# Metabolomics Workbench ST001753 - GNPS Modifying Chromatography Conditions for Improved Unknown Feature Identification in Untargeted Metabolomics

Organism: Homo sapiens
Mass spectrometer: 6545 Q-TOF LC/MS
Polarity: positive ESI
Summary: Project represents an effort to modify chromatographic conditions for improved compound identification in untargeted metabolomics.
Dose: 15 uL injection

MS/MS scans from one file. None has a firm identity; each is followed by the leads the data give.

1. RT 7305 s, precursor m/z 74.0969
44.0500|27% [C2H6N+ (loss of C2H6)]
45.0579|7%
46.0656|100% [C2H8N+ (loss of C2H4)]
74.0970|19% [C4H12N+ precursor]
Annotation?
The ion is C4H12N+. Possibly formed in the source.

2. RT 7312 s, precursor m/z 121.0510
43.0292|2%
52.0184|7% [C3H2N+ (loss of C2H3N3)]
67.0291|21% [C3H3N2+ (loss of C2H2N2)]
94.0400|60% [C4H4N3+ (loss of HCN)]
121.0504|100% [C5H5N4+ precursor]
What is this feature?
[M+H]+ of C5H4N4, probably Purine, c1ncc2nc[nH]c2n1.
Possible structures for C5H4N4 [M+H]+ (probability): Purine, c1ncc2nc[nH]c2n1, p=0.86; something else, p=0.14

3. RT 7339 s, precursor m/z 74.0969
44.0500|28% [C2H6N+ (loss of C2H6)]
45.0572|4%
46.0654|100% [C2H8N+ (loss of C2H4)]
74.0964|21% [C4H12N+ precursor]
Identity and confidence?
The ion is C4H12N+. Possibly formed in the source.

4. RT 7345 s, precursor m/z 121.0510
43.0295|2%
52.0186|6% [C3H2N+ (loss of C2H3N3)]
67.0294|17% [C3H3N2+ (loss of C2H2N2)]
94.0400|58% [C4H4N3+ (loss of HCN)]
121.0507|100% [C5H5N4+ precursor]
What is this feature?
[M+H]+ of C5H4N4, probably Purine, c1ncc2nc[nH]c2n1.
Possible structures for C5H4N4 [M+H]+ (probability): Purine, c1ncc2nc[nH]c2n1, p=0.86; something else, p=0.14

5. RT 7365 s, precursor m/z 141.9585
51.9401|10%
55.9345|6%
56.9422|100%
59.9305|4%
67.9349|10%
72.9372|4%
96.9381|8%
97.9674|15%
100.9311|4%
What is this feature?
Reads as inorganic or metal-containing ion.

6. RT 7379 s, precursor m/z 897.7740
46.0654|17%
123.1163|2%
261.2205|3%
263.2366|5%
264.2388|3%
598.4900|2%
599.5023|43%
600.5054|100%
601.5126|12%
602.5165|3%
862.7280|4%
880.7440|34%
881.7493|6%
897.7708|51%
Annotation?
The ion is C57H102NO6+. The selected precursor is its M+1 isotope peak.

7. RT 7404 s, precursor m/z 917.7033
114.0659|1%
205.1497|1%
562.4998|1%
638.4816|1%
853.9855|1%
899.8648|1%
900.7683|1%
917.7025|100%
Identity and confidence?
Best ion formula, uncertain: C57H98KO6+. This ion alone may not settle the call.

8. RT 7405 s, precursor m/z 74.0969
44.0500|37% [C2H6N+ (loss of C2H6)]
45.0577|8%
46.0656|100% [C2H8N+ (loss of C2H4)]
74.0965|22% [C4H12N+ precursor]
Annotation?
The ion is C4H12N+. Possibly formed in the source.

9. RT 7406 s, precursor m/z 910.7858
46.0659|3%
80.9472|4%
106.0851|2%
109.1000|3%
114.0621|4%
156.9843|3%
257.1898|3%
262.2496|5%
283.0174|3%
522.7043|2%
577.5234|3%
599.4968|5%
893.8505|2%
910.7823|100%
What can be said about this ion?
Best ion formula, uncertain: C58H104NO6+.

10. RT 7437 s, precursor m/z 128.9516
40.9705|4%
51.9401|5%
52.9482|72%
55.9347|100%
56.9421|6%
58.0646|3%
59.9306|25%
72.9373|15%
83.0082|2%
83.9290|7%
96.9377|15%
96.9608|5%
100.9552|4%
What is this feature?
Reads as inorganic or metal-containing ion.

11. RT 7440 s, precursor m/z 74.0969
44.0500|26% [C2H6N+ (loss of C2H6)]
45.0576|3%
46.0656|100% [C2H8N+ (loss of C2H4)]
74.0963|21% [C4H12N+ precursor]
Best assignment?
The ion is C4H12N+. Possibly formed in the source.

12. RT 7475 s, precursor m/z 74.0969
44.0502|30% [C2H6N+ (loss of C2H6)]
45.0578|5%
46.0656|100% [C2H8N+ (loss of C2H4)]
74.0963|11% [C4H12N+ precursor]
Identity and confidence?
The ion is C4H12N+. Possibly formed in the source.

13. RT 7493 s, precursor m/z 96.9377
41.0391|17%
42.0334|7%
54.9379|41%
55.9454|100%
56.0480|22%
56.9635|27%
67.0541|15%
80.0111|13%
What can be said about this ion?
Reads as inorganic or metal-containing ion.

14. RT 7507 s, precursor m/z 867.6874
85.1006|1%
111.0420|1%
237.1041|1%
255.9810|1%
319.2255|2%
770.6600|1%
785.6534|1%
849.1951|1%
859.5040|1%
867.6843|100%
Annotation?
Best ion formula, uncertain: C53H96KO6+. This ion alone may not settle the call.

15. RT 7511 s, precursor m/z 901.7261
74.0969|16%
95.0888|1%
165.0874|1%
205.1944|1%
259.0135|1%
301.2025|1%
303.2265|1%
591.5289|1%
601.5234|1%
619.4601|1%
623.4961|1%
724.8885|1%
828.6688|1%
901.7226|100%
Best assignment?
The ion is C57H98NaO6+. This ion alone may not settle the call.

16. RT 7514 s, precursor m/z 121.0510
43.0289|1%
52.0184|3% [C3H2N+ (loss of C2H3N3)]
67.0293|20% [C3H3N2+ (loss of C2H2N2)]
94.0397|54% [C4H4N3+ (loss of HCN)]
121.0505|100% [C5H5N4+ precursor]
Best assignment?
[M+H]+ of C5H4N4, probably Purine, c1ncc2nc[nH]c2n1.
Possible structures for C5H4N4 [M+H]+ (probability): Purine, c1ncc2nc[nH]c2n1, p=0.86; something else, p=0.14

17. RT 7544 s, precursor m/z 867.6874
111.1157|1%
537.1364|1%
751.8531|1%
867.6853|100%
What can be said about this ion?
Best ion formula, uncertain: C53H96KO6+. This ion alone may not settle the call.

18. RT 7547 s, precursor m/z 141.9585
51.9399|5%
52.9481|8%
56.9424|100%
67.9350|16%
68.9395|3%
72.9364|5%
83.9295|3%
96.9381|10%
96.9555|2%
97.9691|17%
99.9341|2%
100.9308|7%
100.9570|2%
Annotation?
Reads as inorganic or metal-containing ion.

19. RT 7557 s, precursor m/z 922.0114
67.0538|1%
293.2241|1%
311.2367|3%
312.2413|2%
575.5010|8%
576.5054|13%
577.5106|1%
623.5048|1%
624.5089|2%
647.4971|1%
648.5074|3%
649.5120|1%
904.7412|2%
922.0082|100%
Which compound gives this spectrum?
By mass alone: 67.0538 C5H7+. No formula scored well. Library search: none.

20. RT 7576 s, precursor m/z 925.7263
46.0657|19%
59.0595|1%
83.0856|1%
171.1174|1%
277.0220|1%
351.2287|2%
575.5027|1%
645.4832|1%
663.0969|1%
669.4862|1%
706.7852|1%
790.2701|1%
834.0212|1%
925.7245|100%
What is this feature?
By mass alone: 83.0856 C6H11+, 46.0657 C2H8N+. No formula scored well. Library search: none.

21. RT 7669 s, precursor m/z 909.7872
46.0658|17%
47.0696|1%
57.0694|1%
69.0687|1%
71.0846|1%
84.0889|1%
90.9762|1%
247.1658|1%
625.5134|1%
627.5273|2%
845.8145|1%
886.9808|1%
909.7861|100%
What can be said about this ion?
The ion is C57H106NaO6+. This ion alone may not settle the call.

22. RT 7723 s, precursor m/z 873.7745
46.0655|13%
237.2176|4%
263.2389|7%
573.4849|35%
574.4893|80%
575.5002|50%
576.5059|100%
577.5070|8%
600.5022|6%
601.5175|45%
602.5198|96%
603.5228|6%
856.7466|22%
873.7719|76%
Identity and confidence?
Neutral losses: NH3 to 856.7466. By mass alone: 46.0655 C2H8N+. No formula scored well. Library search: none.

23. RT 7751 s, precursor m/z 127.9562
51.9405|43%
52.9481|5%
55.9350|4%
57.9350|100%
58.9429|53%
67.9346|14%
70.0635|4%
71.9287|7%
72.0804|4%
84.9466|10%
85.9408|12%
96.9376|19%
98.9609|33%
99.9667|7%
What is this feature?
Reads as inorganic or metal-containing ion.

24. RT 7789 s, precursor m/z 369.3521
69.0703|38% [C5H9+]
71.0859|43% [C5H11+]
81.0692|41% [C6H9+]
83.0851|43% [C6H11+]
95.0856|60% [C7H11+]
97.1019|38% [C7H13+]
107.0860|31% [C8H11+]
109.1015|31% [C8H13+]
133.0993|48%
135.1169|80% [C10H15+]
147.1160|100% [C11H15+]
161.1324|84% [C12H17+]
175.1472|32% [C13H19+]
369.3512|97% [C27H45+ precursor]
Identity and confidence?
[M+H-2H2O]+ of C27H48O2; a weak lead is 5-beta-cholestan-3-beta,6-beta-diol, CC(C)CCCC(C)C1CCC2C3CC(O)C4CC(O)CCC4(C)C3CCC12C or something close to it. Class: Steroids and steroid derivatives.

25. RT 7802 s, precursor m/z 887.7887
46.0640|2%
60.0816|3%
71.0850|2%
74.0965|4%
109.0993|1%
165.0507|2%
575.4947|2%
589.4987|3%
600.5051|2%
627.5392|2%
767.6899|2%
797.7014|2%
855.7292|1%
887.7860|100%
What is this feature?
By mass alone: 74.0965 C4H12N+, 71.0850 C5H11+. No formula scored well. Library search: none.

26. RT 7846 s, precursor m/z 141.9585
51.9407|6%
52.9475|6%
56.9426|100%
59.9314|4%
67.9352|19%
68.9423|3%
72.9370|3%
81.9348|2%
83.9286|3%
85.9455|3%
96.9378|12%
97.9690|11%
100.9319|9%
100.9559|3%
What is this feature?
Reads as inorganic or metal-containing ion.

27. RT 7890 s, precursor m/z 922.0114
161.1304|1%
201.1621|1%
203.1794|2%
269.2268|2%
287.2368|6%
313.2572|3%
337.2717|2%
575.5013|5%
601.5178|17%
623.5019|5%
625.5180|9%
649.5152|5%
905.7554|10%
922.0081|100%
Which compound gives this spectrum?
No formula scored well. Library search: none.

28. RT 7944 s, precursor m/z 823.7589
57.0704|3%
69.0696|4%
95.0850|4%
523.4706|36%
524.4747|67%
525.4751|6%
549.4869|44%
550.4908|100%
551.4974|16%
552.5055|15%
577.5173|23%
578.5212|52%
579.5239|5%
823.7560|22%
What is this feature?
The ion is C51H100NO6+. The selected precursor is its M+1 isotope peak.

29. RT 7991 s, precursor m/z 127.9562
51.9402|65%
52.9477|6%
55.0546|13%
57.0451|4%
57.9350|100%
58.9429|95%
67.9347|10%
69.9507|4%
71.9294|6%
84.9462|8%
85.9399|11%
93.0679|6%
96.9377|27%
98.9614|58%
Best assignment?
Reads as inorganic or metal-containing ion.
